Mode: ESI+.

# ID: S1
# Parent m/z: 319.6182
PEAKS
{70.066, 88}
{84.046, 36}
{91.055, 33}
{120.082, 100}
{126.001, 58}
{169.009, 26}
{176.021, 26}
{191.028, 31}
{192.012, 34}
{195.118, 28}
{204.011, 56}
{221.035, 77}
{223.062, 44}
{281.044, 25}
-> By mass alone: 91.055 C7H7+, 70.066 C4H8N+. RT 16.6 min.

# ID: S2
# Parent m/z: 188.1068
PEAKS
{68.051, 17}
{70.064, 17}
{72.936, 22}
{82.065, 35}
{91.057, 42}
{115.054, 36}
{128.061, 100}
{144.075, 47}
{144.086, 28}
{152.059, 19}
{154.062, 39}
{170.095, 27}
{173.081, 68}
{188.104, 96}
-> Neutral losses: H2O to 170.095. By mass alone: 115.054 C9H7+, 82.065 C5H8N+, 70.064 C4H8N+. RT 16.5 min.

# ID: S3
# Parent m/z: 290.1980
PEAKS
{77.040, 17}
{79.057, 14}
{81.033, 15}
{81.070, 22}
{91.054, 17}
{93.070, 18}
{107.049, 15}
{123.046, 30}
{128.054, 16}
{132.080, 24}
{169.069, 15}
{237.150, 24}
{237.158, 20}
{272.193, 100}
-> By mass alone: 81.070 C6H9+. RT 16.6 min.

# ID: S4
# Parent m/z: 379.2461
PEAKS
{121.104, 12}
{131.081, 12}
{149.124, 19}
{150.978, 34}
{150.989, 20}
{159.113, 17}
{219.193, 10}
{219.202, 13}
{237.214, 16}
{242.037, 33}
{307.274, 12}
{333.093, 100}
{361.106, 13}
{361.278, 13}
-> By mass alone: 131.081 C5H11N2O2+. RT 16.6 min.

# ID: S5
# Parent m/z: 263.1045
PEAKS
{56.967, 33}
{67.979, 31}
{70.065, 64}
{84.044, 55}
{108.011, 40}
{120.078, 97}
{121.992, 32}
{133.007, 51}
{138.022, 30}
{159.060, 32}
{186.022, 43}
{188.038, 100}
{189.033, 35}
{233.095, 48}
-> Neutral losses: CH2O to 233.095. By mass alone: 84.044 C4H6NO+, 70.065 C4H8N+. RT 16.6 min.

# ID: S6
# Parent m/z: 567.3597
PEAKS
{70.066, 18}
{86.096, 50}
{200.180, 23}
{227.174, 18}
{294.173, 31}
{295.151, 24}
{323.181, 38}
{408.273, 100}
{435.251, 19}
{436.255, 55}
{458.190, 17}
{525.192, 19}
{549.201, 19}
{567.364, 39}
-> By mass alone: 86.096 C5H12N+, 70.066 C4H8N+. RT 16.6 min.

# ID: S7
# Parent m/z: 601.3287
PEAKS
{70.067, 8}
{195.111, 10}
{197.138, 2}
{239.130, 3}
{263.141, 30} C14H19N2O3+
{322.176, 6} C16H24N3O4+
{323.100, 3}
{360.189, 100} C14H26N5O6+
{584.305, 19} C30H42N5O7+ (loss of NH3)
{584.339, 3}
{601.327, 12}
-> Ion formula probably C30H45N6O7+. Confidence 0.51. RT 16.6 min.

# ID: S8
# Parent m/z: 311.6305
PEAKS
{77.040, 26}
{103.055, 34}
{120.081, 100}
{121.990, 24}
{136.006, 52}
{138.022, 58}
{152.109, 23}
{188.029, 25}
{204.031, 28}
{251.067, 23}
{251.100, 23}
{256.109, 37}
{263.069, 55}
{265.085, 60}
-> By mass alone: 103.055 C8H7+. RT 16.6 min.

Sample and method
Source given for the study: vinegar
Acquired on: Agilent 5977B,  TripleTOF5600
This injection: material: commercial vinegar
Study: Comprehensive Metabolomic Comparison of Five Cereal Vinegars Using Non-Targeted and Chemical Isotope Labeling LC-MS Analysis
